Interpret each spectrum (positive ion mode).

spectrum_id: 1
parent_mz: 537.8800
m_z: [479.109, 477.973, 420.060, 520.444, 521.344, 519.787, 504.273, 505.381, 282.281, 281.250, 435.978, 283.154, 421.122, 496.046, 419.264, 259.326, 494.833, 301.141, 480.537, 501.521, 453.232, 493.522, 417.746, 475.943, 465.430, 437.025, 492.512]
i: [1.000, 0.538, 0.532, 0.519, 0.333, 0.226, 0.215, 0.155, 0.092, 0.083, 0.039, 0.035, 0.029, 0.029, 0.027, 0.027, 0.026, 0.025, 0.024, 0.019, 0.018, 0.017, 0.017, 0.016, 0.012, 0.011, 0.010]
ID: Likely inorganic or metal-containing ion. This scan alone may not settle the call. Elutes at 80.0 min.

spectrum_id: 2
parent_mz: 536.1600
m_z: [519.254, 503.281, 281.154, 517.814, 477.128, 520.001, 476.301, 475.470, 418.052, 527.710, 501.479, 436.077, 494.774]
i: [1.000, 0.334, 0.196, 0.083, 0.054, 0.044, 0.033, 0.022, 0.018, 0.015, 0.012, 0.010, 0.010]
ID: Likely siloxane background ion. This scan alone may not settle the call. Elutes at 79.0 min.

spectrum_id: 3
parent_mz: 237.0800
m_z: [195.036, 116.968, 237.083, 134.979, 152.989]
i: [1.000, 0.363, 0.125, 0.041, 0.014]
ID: Probably not a sample metabolite as such: calcium adduct ion, CaC8H21O3S+. Elutes at 79.6 min.

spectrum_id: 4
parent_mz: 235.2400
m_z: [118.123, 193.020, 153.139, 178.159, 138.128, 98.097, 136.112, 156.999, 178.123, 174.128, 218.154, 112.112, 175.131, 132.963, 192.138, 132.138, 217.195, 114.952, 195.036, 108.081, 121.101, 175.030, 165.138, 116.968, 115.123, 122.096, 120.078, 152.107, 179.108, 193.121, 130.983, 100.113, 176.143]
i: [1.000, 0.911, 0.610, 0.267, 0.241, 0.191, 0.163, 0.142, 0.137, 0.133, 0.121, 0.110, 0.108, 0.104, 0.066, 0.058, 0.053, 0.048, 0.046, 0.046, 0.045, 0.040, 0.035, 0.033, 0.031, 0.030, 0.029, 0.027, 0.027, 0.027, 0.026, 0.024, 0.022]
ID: The ion at 118.123 would be the monomer if this is a proton-bound dimer. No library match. Formula: undetermined. Small ions: 132.138 C7H18NO+, 118.123 C6H16NO+. Elutes at 79.3 min.

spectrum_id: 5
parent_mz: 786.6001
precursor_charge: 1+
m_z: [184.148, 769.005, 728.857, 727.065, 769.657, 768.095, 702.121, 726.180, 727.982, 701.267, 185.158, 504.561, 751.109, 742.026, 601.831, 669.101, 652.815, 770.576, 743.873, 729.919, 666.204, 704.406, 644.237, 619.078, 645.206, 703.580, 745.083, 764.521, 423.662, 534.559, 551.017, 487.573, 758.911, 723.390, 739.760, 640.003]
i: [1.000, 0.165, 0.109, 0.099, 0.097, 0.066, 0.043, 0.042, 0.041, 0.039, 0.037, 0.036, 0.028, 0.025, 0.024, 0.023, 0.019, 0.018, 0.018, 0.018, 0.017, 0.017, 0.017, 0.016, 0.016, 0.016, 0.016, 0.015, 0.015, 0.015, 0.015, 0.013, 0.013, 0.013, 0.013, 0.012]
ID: Ion formula probably C44H85NO8P+. Some main peaks are unassigned, so the spectrum may be mixed. Elutes at 79.9 min.

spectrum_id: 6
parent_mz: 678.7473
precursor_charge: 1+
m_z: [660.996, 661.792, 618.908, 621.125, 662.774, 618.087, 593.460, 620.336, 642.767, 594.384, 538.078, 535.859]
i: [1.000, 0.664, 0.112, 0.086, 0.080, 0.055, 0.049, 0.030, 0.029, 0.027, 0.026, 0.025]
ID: Likely inorganic or metal-containing ion. This scan alone may not settle the call. Elutes at 79.8 min.

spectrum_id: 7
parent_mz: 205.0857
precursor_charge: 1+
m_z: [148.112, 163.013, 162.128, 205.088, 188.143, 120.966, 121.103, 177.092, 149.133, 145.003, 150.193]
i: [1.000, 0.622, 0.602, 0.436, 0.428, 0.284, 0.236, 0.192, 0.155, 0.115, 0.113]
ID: Ion formula probably C12H13O3+. Possibly formed in the source. Elutes at 79.2 min.

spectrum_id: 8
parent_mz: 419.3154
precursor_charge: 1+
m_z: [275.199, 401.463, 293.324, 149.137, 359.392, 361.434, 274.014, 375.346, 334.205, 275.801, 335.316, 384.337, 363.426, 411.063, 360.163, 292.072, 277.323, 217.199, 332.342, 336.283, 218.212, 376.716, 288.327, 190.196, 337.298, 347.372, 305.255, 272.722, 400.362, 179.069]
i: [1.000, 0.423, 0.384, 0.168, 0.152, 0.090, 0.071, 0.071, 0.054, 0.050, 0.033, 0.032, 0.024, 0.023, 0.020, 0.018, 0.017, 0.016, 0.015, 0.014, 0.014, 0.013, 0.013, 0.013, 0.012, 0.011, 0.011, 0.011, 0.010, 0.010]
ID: Ion formula probably C26H43O4+. This scan alone may not settle the call. Elutes at 79.3 min.

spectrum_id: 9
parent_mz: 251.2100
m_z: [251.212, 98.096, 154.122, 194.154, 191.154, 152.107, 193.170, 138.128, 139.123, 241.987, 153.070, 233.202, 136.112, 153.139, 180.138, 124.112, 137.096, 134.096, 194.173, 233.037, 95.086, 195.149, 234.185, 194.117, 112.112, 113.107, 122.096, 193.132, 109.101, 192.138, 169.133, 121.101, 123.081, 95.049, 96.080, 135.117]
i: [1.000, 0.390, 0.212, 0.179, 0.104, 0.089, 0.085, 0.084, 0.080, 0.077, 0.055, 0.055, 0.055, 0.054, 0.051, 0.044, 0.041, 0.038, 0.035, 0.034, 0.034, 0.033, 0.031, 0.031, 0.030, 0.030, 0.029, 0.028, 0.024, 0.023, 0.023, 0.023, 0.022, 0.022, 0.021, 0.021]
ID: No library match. Formula candidates: C15H27N2O+ (score 0.87, explains 84%). Top candidate: [M+H]+ of C15H26N2O. Assuming C15H27N2O+: assigned ions: 234.185 C15H24NO+, 233.202 C15H25N2+, 195.149 C11H19N2O+, 194.154 C12H20NO+, 193.170 C12H21N2+, 192.138 C12H18NO+, 191.154 C12H19N2+, 180.138 C11H18NO+, 169.133 C9H17N2O+, 154.122 C9H16NO+, 153.139 C9H17N2+, 152.107 C9H14NO+, 139.123 C8H15N2+, 138.128 C9H16N+, 137.096 C9H13O+, 136.112 C9H14N+, 135.117 C10H15+, 134.096 C9H12N+, 124.112 C8H14N+, 123.081 C8H11O+, 122.096 C8H12N+, 121.101 C9H13+, 113.107 C6H13N2+, 112.112 C7H14N+, 109.101 C8H13+, 98.096 C6H12N+, 96.080 C6H10N+, 95.086 C7H11+, 95.049 C6H7O+. Elutes at 79.1 min.

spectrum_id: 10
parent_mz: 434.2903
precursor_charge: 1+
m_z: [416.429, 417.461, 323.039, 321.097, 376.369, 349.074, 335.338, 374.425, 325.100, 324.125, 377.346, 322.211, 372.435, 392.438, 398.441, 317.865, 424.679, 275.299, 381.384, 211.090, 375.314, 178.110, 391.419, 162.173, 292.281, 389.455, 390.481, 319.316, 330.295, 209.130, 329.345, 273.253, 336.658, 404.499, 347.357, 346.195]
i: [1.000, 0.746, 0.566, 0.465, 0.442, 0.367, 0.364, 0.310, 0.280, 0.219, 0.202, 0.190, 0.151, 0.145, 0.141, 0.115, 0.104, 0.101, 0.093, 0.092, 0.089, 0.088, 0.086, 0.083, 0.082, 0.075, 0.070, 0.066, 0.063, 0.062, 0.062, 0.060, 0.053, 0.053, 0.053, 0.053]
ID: Ion formula probably C25H40NO5+. This scan alone may not settle the call. Some main peaks are unassigned, so the spectrum may be mixed. Elutes at 79.9 min.

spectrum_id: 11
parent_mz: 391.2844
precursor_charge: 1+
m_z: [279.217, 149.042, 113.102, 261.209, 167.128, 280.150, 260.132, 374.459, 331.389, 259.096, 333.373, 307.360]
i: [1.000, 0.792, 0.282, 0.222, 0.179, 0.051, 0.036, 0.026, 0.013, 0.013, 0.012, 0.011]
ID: Likely siloxane background ion. Elutes at 79.3 min.

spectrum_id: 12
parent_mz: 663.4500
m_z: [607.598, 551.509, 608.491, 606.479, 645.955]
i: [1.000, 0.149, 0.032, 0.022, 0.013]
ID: Composition C42H64O4P+; not identified further. This scan alone may not settle the call. Some main peaks are unassigned, so the spectrum may be mixed. Elutes at 79.8 min.

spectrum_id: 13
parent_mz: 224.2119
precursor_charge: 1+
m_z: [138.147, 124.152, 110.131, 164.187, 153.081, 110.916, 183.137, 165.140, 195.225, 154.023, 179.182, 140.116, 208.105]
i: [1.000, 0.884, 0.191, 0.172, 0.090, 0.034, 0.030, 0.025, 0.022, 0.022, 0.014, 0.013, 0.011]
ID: Composition C13H26N3+; not identified further. This scan alone may not settle the call. Some main peaks are unassigned, so the spectrum may be mixed. Elutes at 79.7 min.

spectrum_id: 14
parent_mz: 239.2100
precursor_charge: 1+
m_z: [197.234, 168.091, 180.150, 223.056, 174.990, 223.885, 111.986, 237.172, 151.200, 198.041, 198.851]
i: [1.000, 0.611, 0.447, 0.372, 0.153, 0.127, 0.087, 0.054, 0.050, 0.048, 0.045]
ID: Composition C14H27N2O+; not identified further. This scan alone may not settle the call. Some main peaks are unassigned, so the spectrum may be mixed. Elutes at 79.2 min.

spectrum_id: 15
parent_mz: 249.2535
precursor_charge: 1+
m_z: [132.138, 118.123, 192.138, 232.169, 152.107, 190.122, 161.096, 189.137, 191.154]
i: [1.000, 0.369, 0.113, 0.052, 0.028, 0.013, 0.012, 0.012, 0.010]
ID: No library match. Formula: undetermined. Small ions: 132.138 C7H18NO+, 118.123 C6H16NO+. Elutes at 79.5 min.

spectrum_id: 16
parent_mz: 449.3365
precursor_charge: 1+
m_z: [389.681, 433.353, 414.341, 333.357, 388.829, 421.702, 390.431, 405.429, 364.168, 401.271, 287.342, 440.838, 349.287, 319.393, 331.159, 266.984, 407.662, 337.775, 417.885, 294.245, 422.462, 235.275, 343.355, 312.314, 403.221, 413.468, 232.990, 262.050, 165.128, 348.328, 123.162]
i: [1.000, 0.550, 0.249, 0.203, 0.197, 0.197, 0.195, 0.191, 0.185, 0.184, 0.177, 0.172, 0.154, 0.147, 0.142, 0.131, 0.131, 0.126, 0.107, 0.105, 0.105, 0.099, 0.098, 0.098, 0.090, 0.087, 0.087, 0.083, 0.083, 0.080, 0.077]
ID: Ion formula probably C26H45N2O4+. This scan alone may not settle the call. Some main peaks are unassigned, so the spectrum may be mixed. Elutes at 79.1 min.

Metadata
Sample origin: Homo sapiens
Mass spectrometer: LTQ Orbitrap Velos
Study design: Lipidomics of primary human airway epithelial cells infected with icMERS-CoV or mock-infected, sampled over a 0-48 h time course. The study asks how the host lipid profile changes during coronavirus infection.
Material: primary human airway epithelial cells
Method: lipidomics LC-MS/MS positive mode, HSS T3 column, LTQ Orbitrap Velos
Treatment: mock infection
Time: 12 h
Data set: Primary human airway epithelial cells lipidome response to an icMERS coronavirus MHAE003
